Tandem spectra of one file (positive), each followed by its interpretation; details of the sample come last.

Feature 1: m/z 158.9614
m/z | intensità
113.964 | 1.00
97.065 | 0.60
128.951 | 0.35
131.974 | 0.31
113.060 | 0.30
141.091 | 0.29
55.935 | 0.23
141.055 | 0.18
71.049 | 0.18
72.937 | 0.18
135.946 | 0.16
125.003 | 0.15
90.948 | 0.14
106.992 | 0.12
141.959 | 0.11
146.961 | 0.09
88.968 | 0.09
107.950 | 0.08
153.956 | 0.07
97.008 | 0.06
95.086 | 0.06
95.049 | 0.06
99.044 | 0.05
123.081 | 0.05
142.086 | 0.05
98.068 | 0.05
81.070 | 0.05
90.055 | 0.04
Reads as inorganic or metal-containing ion. Confidence 0.80. Retention time: 0.7 min.

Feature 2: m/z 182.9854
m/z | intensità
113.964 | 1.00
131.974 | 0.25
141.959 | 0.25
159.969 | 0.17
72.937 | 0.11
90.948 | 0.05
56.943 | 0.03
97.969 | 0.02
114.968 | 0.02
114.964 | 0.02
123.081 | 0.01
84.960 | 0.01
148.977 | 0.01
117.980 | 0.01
Reads as inorganic or metal-containing ion. Confidence 0.80. Retention time: 0.9 min.

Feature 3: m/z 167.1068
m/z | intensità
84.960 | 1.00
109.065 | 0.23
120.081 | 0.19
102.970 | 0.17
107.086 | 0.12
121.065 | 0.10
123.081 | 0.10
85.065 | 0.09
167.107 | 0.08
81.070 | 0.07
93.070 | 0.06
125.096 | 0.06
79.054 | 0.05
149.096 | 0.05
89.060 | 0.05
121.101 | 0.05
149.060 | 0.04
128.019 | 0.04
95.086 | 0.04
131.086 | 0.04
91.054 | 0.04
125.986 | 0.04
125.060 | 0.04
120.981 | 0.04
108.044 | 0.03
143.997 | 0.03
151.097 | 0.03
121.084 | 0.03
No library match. No formula scored well. Losses from the precursor: C2H4O2 to 107.086. By mass alone: 149.096 C10H13O+, 125.096 C8H13O+, 123.081 C8H11O+, 121.101 C9H13+, 121.065 C8H9O+, 120.081 C8H10N+, 109.065 C7H9O+, 107.086 C8H11+, 93.070 C7H9+, 89.060 C4H9O2+, 85.065 C5H9O+, 81.070 C6H9+, 79.054 C6H7+. Retention time: 0.7 min.

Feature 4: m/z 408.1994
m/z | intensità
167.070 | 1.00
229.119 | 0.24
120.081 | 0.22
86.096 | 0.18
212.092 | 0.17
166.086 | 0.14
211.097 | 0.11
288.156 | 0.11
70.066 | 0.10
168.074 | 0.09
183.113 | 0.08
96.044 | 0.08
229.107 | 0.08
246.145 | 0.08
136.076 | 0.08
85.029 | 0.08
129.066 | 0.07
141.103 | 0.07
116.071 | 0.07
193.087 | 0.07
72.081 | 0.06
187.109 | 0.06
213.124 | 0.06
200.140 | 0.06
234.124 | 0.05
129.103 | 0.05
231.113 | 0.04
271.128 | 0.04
Best ion formula, uncertain: C16H30N3O9+. A better scan would help confirm this. Confidence 0.69. Retention time: 0.9 min.
Assigned peaks: 288.156: C12H22N3O5+ (C4H8O4 lost); 271.128: C12H19N2O5+ (C4H11NO4 lost); 246.145: C10H20N3O4+ (C6H10O5 lost); 231.113: C13H15N2O2+ (C3H15NO7 lost); 229.119: C10H17N2O4+ (C6H13NO5 lost); 229.107: C11H17O5+ (C5H13N3O4 lost); 213.124: C10H17N2O3+ (C6H13NO6 lost); 212.092: C10H14NO4+ (C6H16N2O5 lost); 211.097: C11H15O4+ (C5H15N3O5 lost); 200.140: C9H18N3O2+; 193.087: C11H13O3+; 187.109: C8H15N2O3+; 183.113: C9H15N2O2+; 167.070: C9H11O3+; 166.086: C9H12NO2+; 141.103: C7H13N2O+; 136.076: C8H10NO+; 129.103: C6H13N2O+; 129.066: C5H9N2O2+; 120.081: C8H10N+; 116.071: C5H10NO2+; 96.044: C5H6NO+; 86.096: C5H12N+; 85.029: C4H5O2+; 72.081: C4H10N+; 70.066: C4H8N+

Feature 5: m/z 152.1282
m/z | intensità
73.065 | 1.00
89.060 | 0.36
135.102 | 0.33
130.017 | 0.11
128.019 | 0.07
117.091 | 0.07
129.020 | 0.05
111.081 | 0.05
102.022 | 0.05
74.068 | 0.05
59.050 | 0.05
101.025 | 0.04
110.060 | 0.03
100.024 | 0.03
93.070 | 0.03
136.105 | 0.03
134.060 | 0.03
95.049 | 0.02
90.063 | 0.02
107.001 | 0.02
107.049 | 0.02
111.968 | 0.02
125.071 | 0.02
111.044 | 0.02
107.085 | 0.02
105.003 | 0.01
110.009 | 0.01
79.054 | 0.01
Tentatively 2-(2-Ethoxyethoxy)ethanol, CCOCCOCCO (C6H14O3, [M+NH4]+). Confidence 0.70. Retention time: 0.8 min.
Possible structures for C6H14O3 [M+NH4]+ (probability): 2-(2-Ethoxyethoxy)ethanol, CCOCCOCCO, p=0.70; something else, p=0.30
Assigned peaks: 135.102: C6H15O3+ (NH3 lost); 117.091: C6H13O2+ (H2O + NH3 lost); 89.060: C4H9O2+ (C2H9NO lost); 73.065: C4H9O+ (C2H9NO2 lost); 59.050: C3H7O+ (C3H11NO2 lost)

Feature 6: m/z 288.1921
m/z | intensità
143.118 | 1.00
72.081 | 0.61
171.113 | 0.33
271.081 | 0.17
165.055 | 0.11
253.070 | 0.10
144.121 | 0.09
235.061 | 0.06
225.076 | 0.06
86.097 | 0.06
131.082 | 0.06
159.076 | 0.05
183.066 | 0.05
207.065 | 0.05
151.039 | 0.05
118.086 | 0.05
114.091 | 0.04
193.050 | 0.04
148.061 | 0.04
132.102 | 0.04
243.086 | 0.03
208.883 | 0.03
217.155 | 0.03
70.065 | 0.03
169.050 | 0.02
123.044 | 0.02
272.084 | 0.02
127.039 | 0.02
[M+H]+ of C13H25N3O4; a weak lead is Ala-Val-Val, CC(N)C(=O)NC(C(=O)NC(C(=O)O)C(C)C)C(C)C or something close to it. Confidence 0.51. Retention time: 0.9 min.
Possible structures for C13H25N3O4 [M+H]+ (probability): Ala-Val-Val, CC(N)C(=O)NC(C(=O)NC(C(=O)O)C(C)C)C(C)C, p=0.51; something else, p=0.49
Assigned peaks: 171.113: C8H15N2O2+ (C5H11NO2 lost); 159.076: C6H11N2O3+ (C7H15NO lost); 151.039: C8H7O3+ (C5H19N3O lost); 143.118: C7H15N2O+ (C6H11NO3 lost); 131.082: C5H11N2O2+ (C8H15NO2 lost); 118.086: C5H12NO2+ (C8H14N2O2 lost); 114.091: C6H12NO+ (C7H14N2O3 lost); 86.097: C5H12N+; 72.081: C4H10N+

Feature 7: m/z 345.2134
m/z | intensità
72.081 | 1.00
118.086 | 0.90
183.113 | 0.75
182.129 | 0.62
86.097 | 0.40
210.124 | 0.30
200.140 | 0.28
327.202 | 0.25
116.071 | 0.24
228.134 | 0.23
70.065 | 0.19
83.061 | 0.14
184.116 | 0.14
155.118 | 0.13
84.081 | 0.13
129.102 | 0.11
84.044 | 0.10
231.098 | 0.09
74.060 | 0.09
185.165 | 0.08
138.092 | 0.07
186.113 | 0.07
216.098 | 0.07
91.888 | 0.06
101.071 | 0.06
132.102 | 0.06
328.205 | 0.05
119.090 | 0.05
[M+H]+ of C15H28N4O5; a weak lead is Gln-Val-Val, CC(C)C(NC(=O)C(NC(=O)C(N)CCC(N)=O)C(C)C)C(=O)O or something close to it. Confidence 0.51. Retention time: 0.8 min.
Possible structures for C15H28N4O5 [M+H]+ (probability): Gln-Val-Val, CC(C)C(NC(=O)C(NC(=O)C(N)CCC(N)=O)C(C)C)C(=O)O, p=0.39; something else, p=0.61
Assigned peaks: 327.202: C15H27N4O4+ (H2O lost); 231.098: C9H15N2O5+ (C6H14N2 lost); 228.134: C10H18N3O3+ (C5H11NO2 lost); 216.098: C8H14N3O4+ (C7H15NO lost); 210.124: C10H16N3O2+ (C5H13NO3 lost); 200.140: C9H18N3O2+ (C6H11NO3 lost); 186.113: C9H16NO3+ (C6H13N3O2 lost); 185.165: C10H21N2O+ (C5H8N2O4 lost); 183.113: C9H15N2O2+ (C6H14N2O3 lost); 182.129: C9H16N3O+ (C6H13NO4 lost); 155.118: C8H15N2O+ (C7H14N2O4 lost); 138.092: C8H12NO+; 132.102: C6H14NO2+; 129.102: C6H13N2O+; 118.086: C5H12NO2+; 116.071: C5H10NO2+; 101.071: C4H9N2O+; 86.097: C5H12N+; 84.081: C5H10N+; 84.044: C4H6NO+; 83.061: C4H7N2+; 74.060: C3H8NO+; 72.081: C4H10N+; 70.065: C4H8N+

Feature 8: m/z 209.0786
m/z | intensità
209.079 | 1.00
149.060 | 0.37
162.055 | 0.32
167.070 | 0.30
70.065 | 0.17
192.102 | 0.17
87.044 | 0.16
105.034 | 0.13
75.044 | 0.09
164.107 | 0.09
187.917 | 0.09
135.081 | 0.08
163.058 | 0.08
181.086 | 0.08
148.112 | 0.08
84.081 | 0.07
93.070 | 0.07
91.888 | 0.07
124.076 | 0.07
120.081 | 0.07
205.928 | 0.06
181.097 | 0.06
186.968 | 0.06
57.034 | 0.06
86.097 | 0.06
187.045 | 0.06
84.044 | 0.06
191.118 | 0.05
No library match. No formula scored well. By mass alone: 93.070 C7H9+, 87.044 C4H7O2+, 84.044 C4H6NO+, 75.044 C3H7O2+, 70.065 C4H8N+, 57.034 C3H5O+. Retention time: 0.9 min.

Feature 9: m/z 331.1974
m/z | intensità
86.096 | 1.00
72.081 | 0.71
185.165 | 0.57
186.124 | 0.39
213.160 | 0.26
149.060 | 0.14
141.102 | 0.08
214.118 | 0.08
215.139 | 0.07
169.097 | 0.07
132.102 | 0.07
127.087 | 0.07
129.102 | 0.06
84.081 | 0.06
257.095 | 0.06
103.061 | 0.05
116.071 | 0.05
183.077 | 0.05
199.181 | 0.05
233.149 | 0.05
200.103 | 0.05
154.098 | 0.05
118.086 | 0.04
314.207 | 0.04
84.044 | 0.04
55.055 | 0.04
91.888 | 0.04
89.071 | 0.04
[M+H]+ of C14H26N4O5; a weak lead is Asn-Val-Val, CC(C)C(NC(=O)C(NC(=O)C(N)CC(N)=O)C(C)C)C(=O)O or something close to it. Confidence 0.52. Retention time: 0.8 min.
Possible structures for C14H26N4O5 [M+H]+ (probability): Asn-Val-Val, CC(C)C(NC(=O)C(NC(=O)C(N)CC(N)=O)C(C)C)C(=O)O, p=0.37; something else, p=0.63
Assigned peaks: 233.149: C10H21N2O4+ (C4H6N2O lost); 215.139: C10H19N2O3+ (C4H8N2O2 lost); 214.118: C9H16N3O3+ (C5H11NO2 lost); 213.160: C11H21N2O2+ (C3H6N2O3 lost); 200.103: C8H14N3O3+ (C6H13NO2 lost); 199.181: C11H23N2O+ (C3H4N2O4 lost); 186.124: C8H16N3O2+ (C6H11NO3 lost); 185.165: C10H21N2O+ (C4H6N2O4 lost); 183.077: C8H11N2O3+ (C6H16N2O2 lost); 169.097: C8H13N2O2+ (C6H14N2O3 lost); 154.098: C7H12N3O+ (C7H15NO4 lost); 149.060: C9H9O2+ (C5H18N4O3 lost); 141.102: C7H13N2O+ (C7H14N2O4 lost); 132.102: C6H14NO2+ (C8H13N3O3 lost); 129.102: C6H13N2O+; 127.087: C6H11N2O+; 118.086: C5H12NO2+; 116.071: C5H10NO2+; 86.096: C5H12N+; 84.081: C5H10N+; 84.044: C4H6NO+; 72.081: C4H10N+

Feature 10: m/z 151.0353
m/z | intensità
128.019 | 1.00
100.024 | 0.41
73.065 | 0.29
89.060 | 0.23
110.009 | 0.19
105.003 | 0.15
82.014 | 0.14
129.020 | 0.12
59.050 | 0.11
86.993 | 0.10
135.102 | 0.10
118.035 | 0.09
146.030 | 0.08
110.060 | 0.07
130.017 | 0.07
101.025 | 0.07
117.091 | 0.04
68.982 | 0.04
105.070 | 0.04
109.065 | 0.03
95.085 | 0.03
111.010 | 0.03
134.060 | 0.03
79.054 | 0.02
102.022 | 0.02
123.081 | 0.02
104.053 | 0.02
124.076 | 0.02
Reads as magnesium adduct ion (MgC5H7N2O2+). Confidence 0.79. Retention time: 0.8 min.

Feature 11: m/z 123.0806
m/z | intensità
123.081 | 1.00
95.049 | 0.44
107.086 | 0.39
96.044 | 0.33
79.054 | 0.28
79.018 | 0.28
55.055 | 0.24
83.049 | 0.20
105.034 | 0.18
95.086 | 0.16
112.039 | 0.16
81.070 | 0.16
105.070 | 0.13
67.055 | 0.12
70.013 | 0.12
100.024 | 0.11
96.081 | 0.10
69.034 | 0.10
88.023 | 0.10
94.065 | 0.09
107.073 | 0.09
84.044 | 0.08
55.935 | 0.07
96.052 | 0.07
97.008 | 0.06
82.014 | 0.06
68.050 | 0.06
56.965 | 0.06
Ion C8H11O+, likely [M+H]+ of C8H10O; structure open. Retention time: 0.9 min.

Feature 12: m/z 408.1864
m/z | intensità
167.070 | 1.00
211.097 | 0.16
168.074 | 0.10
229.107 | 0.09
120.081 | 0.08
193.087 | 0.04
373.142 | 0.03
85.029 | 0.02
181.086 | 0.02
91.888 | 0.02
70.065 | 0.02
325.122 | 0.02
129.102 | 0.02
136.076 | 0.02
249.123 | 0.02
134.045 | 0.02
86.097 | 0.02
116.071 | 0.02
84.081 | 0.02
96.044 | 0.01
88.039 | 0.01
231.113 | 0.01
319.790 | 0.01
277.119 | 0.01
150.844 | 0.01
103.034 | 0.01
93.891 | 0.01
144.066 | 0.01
[M+NH4]+ of C17H26O10; a weak lead is COc1cc(CC(O)CO)cc(OC)c1OC1OC(CO)C(O)C(O)C1O or something close to it. Confidence 0.51. Retention time: 0.8 min.
Possible structures for C17H26O10 [M+NH4]+ (probability): COc1cc(CC(O)CO)cc(OC)c1OC1OC(CO)C(O)C(O)C1O, p=0.51; Todatriol glucoside, COc1cc(CC(O)COC2OC(CO)C(O)C(O)C2O)cc(O)c1OC, p=0.10; COc1cc(CC(O)COC2OC(CO)C(O)C(O)C2O)cc(OC)c1O, p=0.06; something else, p=0.33
Assigned peaks: 229.107: C11H17O5+ (C6H13NO5 lost); 211.097: C11H15O4+ (C6H15NO6 lost); 167.070: C9H11O3+

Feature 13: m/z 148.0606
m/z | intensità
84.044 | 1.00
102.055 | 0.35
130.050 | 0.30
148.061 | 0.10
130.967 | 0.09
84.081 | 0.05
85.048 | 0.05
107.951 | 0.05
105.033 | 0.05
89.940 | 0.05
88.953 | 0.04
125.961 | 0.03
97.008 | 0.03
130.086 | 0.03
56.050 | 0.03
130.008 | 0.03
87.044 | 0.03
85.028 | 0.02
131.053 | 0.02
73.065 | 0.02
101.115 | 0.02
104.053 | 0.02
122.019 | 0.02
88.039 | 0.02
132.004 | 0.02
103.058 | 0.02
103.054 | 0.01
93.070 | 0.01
[M+H]+ of C5H9NO4; probably glutamic acid, NC(CCC(=O)O)C(=O)O or a near isomer. Confidence 0.74. Retention time: 0.8 min.
Possible structures for C5H9NO4 [M+H]+ (probability): glutamic acid, NC(CCC(=O)O)C(=O)O, p=0.46; something else, p=0.54
Assigned peaks: 148.061: precursor; 130.050: C5H8NO3+ (H2O lost); 102.055: C4H8NO2+ (CH2O2 lost); 84.044: C4H6NO+ (CH2O2 + H2O lost)

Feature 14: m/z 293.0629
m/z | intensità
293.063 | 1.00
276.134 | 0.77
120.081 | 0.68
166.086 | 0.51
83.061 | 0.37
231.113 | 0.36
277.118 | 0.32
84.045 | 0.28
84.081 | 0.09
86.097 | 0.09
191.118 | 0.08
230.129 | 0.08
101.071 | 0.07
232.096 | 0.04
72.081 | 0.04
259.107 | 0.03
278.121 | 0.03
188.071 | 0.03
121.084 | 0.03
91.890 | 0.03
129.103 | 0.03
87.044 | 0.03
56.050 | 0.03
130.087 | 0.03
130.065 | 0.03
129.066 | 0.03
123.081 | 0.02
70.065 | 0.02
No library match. No formula scored well. By mass alone: 101.071 C4H9N2O+, 86.097 C5H12N+, 84.081 C5H10N+, 84.045 C4H6NO+, 83.061 C4H7N2+. Retention time: 0.9 min.

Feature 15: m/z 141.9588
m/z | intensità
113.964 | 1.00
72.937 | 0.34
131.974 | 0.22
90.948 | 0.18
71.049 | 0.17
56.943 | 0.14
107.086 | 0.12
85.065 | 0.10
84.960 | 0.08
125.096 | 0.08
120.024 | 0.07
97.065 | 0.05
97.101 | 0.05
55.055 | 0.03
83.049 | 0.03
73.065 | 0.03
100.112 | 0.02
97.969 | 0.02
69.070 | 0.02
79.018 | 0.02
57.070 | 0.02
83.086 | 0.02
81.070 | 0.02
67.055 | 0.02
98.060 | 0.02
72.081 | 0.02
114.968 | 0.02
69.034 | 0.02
Reads as inorganic or metal-containing ion. Confidence 0.80. Retention time: 0.9 min.

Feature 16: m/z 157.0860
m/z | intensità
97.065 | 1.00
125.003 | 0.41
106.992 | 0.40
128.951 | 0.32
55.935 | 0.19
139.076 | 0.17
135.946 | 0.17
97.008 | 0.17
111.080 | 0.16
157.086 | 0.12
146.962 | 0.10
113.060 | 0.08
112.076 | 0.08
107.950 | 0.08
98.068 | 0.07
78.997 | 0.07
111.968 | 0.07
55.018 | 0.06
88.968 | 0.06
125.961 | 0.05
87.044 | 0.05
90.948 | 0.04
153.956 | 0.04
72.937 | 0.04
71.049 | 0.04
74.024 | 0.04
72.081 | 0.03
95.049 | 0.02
Ion C8H13O3+, likely [M+H]+ of C8H12O3; structure open. Much of the strong signal is not assigned to this ion. Retention time: 0.8 min.

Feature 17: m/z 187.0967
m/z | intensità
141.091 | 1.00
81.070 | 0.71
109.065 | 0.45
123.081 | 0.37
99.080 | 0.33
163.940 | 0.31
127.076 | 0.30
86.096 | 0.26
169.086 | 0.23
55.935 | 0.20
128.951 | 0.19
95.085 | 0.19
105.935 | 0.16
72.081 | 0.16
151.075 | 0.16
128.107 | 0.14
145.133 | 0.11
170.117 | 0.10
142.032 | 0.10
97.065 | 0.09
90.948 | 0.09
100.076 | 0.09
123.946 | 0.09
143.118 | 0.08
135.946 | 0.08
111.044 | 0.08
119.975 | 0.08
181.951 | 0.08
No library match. No formula scored well. Losses from the precursor: H2O to 169.086, CH2O2 to 141.091, C2H4O2 to 127.076, CH2O2 + H2O to 123.081. By mass alone: 141.091 C8H13O2+, 127.076 C7H11O2+, 123.081 C8H11O+, 111.044 C6H7O2+, 109.065 C7H9O+, 99.080 C6H11O+, 97.065 C6H9O+, 95.085 C7H11+, 81.070 C6H9+. Retention time: 0.8 min.

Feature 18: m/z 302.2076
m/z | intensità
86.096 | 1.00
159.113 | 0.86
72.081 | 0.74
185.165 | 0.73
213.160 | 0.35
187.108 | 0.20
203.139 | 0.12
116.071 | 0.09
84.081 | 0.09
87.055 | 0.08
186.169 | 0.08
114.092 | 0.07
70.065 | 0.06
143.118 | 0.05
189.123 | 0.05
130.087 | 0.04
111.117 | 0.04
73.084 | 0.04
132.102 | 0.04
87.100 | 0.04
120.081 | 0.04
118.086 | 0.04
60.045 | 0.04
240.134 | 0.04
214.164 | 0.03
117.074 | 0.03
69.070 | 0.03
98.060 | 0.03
[M+H]+ of C14H27N3O4; a weak lead is Val-Ala-Ile, CCC(C)C(NC(=O)C(C)NC(=O)C(N)C(C)C)C(=O)O or something close to it. Confidence 0.51. Retention time: 0.8 min.
Assigned peaks: 213.160: C11H21N2O2+ (C3H7NO2 lost); 203.139: C9H19N2O3+ (C5H9NO lost); 189.123: C8H17N2O3+ (C6H11NO lost); 187.108: C8H15N2O3+ (C6H13NO lost); 185.165: C10H21N2O+ (C4H7NO3 lost); 159.113: C7H15N2O2+ (C7H13NO2 lost); 143.118: C7H15N2O+ (C7H13NO3 lost); 132.102: C6H14NO2+ (C8H14N2O2 lost); 130.087: C6H12NO2+ (C8H16N2O2 lost); 116.071: C5H10NO2+ (C9H18N2O2 lost); 114.092: C6H12NO+ (C8H16N2O3 lost); 111.117: C8H15+ (C6H13N3O4 lost); 87.055: C3H7N2O+; 86.096: C5H12N+; 84.081: C5H10N+; 72.081: C4H10N+; 70.065: C4H8N+

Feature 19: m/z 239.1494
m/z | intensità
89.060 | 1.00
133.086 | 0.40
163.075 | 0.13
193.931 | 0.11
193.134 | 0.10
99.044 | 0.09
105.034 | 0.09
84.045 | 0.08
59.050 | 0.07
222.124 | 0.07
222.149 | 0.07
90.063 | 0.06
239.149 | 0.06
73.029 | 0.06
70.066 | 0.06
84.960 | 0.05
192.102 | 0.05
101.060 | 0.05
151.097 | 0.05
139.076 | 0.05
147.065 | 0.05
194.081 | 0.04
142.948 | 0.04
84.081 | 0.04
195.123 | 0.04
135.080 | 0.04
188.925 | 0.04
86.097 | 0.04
Tentatively pentaethylene glycol, OCCOCCOCCOCCOCCO (C10H22O6, [M+H]+). A better scan would help confirm this. Confidence 0.66. Retention time: 0.9 min.
Possible structures for C10H22O6 [M+H]+ (probability): pentaethylene glycol, OCCOCCOCCOCCOCCO, p=0.66; something else, p=0.34
Assigned peaks: 239.149: precursor; 151.097: C6H15O4+ (C4H8O2 lost); 139.076: C8H11O2+ (C2H12O4 lost); 133.086: C6H13O3+ (C4H10O3 lost); 105.034: C7H5O+ (C3H18O5 lost); 101.060: C5H9O2+ (C5H14O4 lost); 99.044: C5H7O2+ (C5H16O4 lost); 89.060: C4H9O2+ (C6H14O4 lost); 73.029: C3H5O2+ (C7H18O4 lost); 59.050: C3H7O+ (C7H16O5 lost)
